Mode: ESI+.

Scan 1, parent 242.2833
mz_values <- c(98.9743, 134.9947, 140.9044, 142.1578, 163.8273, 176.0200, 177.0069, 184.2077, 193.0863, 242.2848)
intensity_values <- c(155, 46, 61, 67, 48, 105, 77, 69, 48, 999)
Best ion formula, uncertain: C16H36N+. Retention 6.3 min.

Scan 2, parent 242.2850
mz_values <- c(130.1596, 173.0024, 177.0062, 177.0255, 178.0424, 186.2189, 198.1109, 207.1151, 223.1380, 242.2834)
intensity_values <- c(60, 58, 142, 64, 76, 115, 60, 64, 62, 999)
Best ion formula, uncertain: C16H36N+. Retention 6.3 min.

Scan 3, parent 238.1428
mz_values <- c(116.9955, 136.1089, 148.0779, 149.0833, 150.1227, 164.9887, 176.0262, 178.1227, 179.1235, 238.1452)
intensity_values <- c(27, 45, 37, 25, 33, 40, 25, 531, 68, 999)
Best ion formula, uncertain: C13H20NO3+. A better scan would help confirm this. Retention 6.4 min.
Fragment ions: 178.1227: C11H16NO+ | 238.1452: C13H20NO3+ (precursor)

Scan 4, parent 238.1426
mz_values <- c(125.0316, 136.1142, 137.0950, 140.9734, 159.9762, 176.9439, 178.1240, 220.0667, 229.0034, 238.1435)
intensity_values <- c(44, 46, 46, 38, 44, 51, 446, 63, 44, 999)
Best ion formula, uncertain: C13H20NO3+. A better scan would help confirm this. Retention 6.5 min.

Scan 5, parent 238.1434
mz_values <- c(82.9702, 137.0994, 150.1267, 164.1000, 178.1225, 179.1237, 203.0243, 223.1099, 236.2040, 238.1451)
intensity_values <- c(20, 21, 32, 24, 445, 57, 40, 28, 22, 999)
Best ion formula, uncertain: C13H20NO3+. A better scan would help confirm this. Retention 6.5 min.
Fragment ions: 150.1267: C10H16N+ | 178.1225: C11H16NO+ | 238.1451: C13H20NO3+ (precursor)

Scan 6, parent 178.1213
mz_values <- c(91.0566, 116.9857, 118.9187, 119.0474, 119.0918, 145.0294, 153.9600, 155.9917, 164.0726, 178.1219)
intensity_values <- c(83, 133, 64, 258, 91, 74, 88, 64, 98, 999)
Ion formula C11H16NO+; adduct and structure open. A better scan would help confirm this. Retention 6.5 min.

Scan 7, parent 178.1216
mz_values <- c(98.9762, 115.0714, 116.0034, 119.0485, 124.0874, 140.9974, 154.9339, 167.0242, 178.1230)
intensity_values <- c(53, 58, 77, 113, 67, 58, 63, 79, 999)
Ion formula C11H16NO+; adduct and structure open. A better scan would help confirm this. Retention 6.5 min.

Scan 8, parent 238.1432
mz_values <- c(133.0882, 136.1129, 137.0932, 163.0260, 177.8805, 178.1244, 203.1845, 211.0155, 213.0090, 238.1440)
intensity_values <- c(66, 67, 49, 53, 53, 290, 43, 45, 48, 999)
Best ion formula, uncertain: C13H20NO3+. A better scan would help confirm this. Retention 6.5 min.

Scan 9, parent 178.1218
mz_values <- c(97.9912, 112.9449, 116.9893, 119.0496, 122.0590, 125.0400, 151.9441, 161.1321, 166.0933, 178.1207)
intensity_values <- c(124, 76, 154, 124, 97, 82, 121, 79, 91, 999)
Best ion formula, uncertain: C11H16NO+. A better scan would help confirm this. Retention 6.6 min.

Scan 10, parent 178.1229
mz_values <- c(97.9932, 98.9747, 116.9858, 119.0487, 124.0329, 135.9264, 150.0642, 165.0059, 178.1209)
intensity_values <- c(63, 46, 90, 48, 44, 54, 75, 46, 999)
Best ion formula, uncertain: C11H16NO+. A better scan would help confirm this. Retention 6.6 min.

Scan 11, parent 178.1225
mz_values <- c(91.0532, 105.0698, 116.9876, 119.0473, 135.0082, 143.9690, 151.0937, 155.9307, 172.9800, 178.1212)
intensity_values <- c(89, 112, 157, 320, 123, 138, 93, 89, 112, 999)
Ion formula C11H16NO+; adduct and structure open. Retention 6.6 min.

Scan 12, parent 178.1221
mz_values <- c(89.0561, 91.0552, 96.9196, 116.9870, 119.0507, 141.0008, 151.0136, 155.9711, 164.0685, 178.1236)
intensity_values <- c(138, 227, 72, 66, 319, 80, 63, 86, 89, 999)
Best ion formula, uncertain: C11H16NO+. Retention 6.6 min.

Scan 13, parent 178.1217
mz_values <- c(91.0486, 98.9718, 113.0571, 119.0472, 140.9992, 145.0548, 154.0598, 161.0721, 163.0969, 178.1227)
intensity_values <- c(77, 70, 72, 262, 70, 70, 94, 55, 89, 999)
Ion formula C11H16NO+; adduct and structure open. A better scan would help confirm this. Retention 6.6 min.

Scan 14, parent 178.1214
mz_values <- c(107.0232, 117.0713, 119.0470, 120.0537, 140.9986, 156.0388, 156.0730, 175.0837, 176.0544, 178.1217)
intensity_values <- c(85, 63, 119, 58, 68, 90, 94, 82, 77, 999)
Best ion formula, uncertain: C11H16NO+. A better scan would help confirm this. Retention 6.7 min.

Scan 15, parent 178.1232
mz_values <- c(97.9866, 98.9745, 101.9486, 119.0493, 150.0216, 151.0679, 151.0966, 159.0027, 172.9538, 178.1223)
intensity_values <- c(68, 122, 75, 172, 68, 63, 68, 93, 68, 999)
Best ion formula, uncertain: C11H16NO+. A better scan would help confirm this. Retention 6.7 min.

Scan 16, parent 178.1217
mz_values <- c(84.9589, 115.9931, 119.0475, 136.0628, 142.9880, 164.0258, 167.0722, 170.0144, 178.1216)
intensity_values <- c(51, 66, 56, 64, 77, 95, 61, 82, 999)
Best ion formula, uncertain: C11H16NO+. A better scan would help confirm this. Retention 6.7 min.

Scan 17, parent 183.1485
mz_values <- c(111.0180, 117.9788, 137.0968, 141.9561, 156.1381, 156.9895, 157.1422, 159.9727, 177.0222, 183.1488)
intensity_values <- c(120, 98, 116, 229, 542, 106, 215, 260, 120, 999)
Best ion formula, uncertain: C10H19N2O+. This spectrum alone may not be enough to confirm it. Retention 6.7 min.

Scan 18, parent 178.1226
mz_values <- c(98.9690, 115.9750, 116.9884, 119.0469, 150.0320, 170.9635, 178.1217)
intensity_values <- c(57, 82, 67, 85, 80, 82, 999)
Best ion formula, uncertain: C11H16NO+. A better scan would help confirm this. Retention 6.7 min.

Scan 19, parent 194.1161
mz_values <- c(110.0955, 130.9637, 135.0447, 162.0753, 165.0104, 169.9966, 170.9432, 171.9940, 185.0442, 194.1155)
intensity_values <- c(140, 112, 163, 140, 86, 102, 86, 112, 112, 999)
Best ion formula, uncertain: C11H16NO2+. A better scan would help confirm this. Retention 6.7 min.

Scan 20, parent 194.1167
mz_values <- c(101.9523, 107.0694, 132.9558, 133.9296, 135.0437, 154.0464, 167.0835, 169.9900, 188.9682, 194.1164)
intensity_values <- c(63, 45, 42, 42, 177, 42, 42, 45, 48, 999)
Best ion formula, uncertain: C11H16NO2+. A better scan would help confirm this. Retention 6.8 min.

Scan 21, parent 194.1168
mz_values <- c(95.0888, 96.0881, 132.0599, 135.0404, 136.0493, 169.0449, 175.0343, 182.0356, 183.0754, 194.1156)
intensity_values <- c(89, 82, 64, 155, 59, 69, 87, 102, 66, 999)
Best ion formula, uncertain: C11H16NO2+. A better scan would help confirm this. Retention 6.8 min.

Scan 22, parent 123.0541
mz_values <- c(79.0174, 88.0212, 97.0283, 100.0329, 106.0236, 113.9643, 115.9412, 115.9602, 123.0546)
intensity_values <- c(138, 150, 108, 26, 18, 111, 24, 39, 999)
Best ion formula, uncertain: C6H7N2O+. A better scan would help confirm this. Retention 6.8 min.

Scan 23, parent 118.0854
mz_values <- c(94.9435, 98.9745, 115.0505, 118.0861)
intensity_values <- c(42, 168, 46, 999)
Best ion formula, uncertain: C5H12NO2+. A better scan would help confirm this. Retention 6.8 min.

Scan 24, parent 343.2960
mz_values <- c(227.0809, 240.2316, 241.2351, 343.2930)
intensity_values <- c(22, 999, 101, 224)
Ion formula C19H39N2O3+; adduct and structure open. Likely class: Carboxylic acids and derivatives. A better scan would help confirm this. Retention 6.8 min.
Fragment ions: 240.2316: C15H30NO+ | 343.2930: C19H39N2O3+ (precursor)

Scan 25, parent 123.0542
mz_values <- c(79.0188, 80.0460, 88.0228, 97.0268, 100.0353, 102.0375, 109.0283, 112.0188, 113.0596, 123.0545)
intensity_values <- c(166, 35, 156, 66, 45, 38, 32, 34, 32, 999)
Best ion formula, uncertain: C6H7N2O+. A better scan would help confirm this. Retention 6.9 min.

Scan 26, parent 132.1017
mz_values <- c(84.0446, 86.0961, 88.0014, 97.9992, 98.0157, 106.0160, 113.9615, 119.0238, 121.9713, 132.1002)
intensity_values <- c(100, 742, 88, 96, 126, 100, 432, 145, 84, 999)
Likely formula C6H13NO2 ([M+H]+, ion C6H14NO2+). Retention 7.0 min.

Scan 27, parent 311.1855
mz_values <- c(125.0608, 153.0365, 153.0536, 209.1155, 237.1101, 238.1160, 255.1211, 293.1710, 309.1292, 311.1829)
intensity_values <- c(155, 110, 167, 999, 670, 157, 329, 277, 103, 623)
Best ion formula, uncertain: C17H27O5+. Retention 7.1 min.
Fragment ions: 153.0536: C8H9O3+ | 209.1155: C12H17O3+ | 237.1101: C13H17O4+ | 255.1211: C13H19O5+ | 311.1829: C17H27O5+ (precursor)

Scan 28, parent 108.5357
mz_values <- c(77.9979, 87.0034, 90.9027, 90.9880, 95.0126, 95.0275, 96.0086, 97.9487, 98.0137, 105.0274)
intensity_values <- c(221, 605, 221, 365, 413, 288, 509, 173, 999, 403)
Formula: undetermined. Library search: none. Retention 7.2 min.

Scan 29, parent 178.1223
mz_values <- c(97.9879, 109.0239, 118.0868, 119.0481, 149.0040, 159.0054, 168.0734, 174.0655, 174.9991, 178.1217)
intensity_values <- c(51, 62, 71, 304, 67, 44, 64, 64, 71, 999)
Best ion formula, uncertain: C11H16NO+. Retention 7.3 min.

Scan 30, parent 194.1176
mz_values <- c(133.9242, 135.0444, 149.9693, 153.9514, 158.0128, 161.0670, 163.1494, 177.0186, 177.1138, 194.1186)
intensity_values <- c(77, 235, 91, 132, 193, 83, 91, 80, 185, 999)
Best ion formula, uncertain: C11H16NO2+. Retention 7.3 min.

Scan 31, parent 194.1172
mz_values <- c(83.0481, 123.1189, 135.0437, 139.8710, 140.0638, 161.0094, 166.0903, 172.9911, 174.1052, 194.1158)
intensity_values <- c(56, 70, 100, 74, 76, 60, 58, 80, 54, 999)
Best ion formula, uncertain: C11H16NO2+. Retention 7.3 min.

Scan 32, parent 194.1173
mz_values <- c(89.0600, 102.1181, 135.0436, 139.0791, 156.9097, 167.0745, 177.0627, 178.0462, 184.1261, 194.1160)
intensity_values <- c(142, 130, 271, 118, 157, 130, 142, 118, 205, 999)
Best ion formula, uncertain: C11H16NO2+. Retention 7.3 min.

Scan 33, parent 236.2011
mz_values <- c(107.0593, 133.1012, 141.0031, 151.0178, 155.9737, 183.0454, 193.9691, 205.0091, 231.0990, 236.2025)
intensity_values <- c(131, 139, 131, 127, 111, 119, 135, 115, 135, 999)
Best ion formula, uncertain: C15H26NO+. Much of the strong signal is not assigned to this ion. Retention 7.4 min.

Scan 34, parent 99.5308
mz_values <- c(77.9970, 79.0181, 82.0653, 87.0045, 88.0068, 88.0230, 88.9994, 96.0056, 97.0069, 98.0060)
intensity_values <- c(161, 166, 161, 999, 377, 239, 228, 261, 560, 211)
Formula: undetermined. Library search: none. Retention 7.5 min.

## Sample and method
Acquired on: maXis
Study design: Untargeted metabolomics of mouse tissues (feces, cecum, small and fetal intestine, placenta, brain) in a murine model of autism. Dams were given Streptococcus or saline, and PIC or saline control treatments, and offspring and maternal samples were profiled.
Run type: blank
Study: CalTech murine model autism study
Keywords: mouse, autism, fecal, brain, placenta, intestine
